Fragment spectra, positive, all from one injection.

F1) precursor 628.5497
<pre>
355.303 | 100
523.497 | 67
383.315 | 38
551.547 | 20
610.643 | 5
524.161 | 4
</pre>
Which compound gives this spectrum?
Best ion formula, uncertain: C37H74NO6+. It comes off at 61.9 min.

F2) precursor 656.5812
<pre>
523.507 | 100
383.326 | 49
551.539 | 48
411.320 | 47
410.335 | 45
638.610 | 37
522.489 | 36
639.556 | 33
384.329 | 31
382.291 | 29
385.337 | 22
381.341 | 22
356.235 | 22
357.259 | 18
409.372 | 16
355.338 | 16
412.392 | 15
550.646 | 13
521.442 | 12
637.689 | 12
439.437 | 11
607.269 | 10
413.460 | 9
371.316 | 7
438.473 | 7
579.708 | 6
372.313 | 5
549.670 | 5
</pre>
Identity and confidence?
Best ion formula, uncertain: C39H78NO6+. It comes off at 62.0 min.

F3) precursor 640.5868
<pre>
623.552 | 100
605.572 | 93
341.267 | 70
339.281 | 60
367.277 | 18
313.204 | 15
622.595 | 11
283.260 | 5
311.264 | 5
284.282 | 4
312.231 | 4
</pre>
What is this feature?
Best ion formula, uncertain: C39H78NO5+. It comes off at 62.6 min.

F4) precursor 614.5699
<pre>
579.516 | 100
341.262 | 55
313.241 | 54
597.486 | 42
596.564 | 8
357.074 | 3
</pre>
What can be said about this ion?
Best ion formula, uncertain: C37H76NO5+. This scan alone may not settle the call. It comes off at 62.4 min.

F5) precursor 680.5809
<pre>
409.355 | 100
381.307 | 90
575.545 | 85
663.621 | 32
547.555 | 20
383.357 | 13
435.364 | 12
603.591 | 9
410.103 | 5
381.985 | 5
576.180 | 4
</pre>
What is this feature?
The ion is C41H78NO6+. This scan alone may not settle the call. It comes off at 62.3 min.

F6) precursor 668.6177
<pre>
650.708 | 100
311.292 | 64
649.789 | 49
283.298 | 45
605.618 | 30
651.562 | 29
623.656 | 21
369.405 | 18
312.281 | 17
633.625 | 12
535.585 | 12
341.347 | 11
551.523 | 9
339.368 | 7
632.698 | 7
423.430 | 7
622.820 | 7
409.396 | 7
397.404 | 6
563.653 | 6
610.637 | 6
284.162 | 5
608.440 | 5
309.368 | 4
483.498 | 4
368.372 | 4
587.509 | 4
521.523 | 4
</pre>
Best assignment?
Best ion formula, uncertain: C41H82NO5+. It comes off at 62.6 min.

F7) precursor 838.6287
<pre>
653.594 | 100
778.617 | 81
184.029 | 61
779.609 | 32
654.581 | 11
791.640 | 7
777.673 | 6
780.616 | 6
652.626 | 6 C41H82NO4+
756.555 | 5
655.610 | 4
</pre>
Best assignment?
Probably PC 38:1, C46H90NO8P, as [M+Na]+. Another ion of the same compound would help confirm this. It comes off at 61.1 min.

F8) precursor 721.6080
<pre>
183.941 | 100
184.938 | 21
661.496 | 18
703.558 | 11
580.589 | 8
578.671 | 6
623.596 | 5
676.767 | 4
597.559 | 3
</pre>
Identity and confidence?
Best ion formula, uncertain: C43H81N2O6+. Another ion of the same compound would help confirm this. Much of the strong signal is not assigned to this ion. It comes off at 62.7 min.

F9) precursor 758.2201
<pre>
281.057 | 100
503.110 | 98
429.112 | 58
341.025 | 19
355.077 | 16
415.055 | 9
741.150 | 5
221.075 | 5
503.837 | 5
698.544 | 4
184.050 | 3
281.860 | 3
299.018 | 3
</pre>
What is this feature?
Likely siloxane background ion. This scan alone may not settle the call. It comes off at 62.5 min.

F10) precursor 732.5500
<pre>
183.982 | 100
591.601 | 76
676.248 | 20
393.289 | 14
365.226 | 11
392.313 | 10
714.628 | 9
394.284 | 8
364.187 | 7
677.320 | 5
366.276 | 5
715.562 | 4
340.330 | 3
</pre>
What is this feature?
Best ion formula, uncertain: C40H79NO8P+. This scan alone may not settle the call. Much of the strong signal is not assigned to this ion. It comes off at 62.1 min.

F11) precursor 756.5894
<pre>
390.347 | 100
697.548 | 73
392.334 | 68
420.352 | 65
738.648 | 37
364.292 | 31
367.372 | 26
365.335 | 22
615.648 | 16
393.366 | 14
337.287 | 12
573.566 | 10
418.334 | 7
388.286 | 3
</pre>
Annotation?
Best ion formula, uncertain: C43H83NO7P+. This scan alone may not settle the call. It comes off at 61.2 min.

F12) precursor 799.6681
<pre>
184.052 | 100
781.736 | 21
658.614 | 13 C43H80NO3+
</pre>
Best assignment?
Probably PE-Cer 44:2;O2, C46H91N2O6P, as [M+H]+. This scan alone may not settle the call. It comes off at 61.2 min.

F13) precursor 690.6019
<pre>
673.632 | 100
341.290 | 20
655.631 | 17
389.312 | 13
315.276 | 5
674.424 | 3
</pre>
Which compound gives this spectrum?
Best ion formula, uncertain: C43H80NO5+. Much of the strong signal is not assigned to this ion. It comes off at 62.4 min.

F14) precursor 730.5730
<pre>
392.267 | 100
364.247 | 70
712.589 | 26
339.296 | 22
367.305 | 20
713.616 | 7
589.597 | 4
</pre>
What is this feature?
The ion is C41H81NO7P+. This scan alone may not settle the call. It comes off at 61.8 min.

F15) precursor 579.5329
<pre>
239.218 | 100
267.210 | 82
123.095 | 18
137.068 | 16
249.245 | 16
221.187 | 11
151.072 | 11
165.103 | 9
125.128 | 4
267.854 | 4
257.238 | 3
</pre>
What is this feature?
The ion is C37H71O4+. This scan alone may not settle the call. It comes off at 62.4 min.

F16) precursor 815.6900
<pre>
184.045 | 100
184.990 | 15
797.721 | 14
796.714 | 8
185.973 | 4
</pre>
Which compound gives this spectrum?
Best ion formula, uncertain: C47H94N2O6P+. What was isolated is the M+2 isotope of that ion. It comes off at 62.7 min.

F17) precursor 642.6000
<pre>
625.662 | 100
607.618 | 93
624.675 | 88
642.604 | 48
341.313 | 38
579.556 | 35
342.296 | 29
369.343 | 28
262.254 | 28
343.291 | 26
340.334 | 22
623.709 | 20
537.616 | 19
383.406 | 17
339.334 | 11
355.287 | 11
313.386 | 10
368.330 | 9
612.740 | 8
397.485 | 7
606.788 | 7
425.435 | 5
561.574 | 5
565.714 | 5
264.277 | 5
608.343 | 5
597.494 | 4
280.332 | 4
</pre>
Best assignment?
Best ion formula, uncertain: C39H80NO5+. This scan alone may not settle the call. Much of the strong signal is not assigned to this ion. It comes off at 62.6 min.

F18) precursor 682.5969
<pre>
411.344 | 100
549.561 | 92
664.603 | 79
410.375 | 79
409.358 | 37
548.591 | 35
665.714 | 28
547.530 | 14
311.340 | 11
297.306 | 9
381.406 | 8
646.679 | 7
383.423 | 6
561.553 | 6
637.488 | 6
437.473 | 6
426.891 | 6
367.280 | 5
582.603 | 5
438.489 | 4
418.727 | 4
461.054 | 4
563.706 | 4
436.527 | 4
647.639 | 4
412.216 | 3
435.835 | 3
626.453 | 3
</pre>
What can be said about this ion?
Best ion formula, uncertain: C41H80NO6+. It comes off at 62.1 min.

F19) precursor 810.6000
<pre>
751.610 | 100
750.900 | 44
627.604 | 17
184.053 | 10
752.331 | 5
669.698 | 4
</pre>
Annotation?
Best ion formula, uncertain: C46H85NO8P+. This scan alone may not settle the call. It comes off at 61.4 min.

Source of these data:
Organism: Mus musculus
Mass spectrometer: LTQ Orbitrap Velos
Run details: time: 4 days; material: lung; treatment: mock infection (PBS); method: lipidomics LC-MS/MS positive mode, LTQ Orbitrap Velos
Data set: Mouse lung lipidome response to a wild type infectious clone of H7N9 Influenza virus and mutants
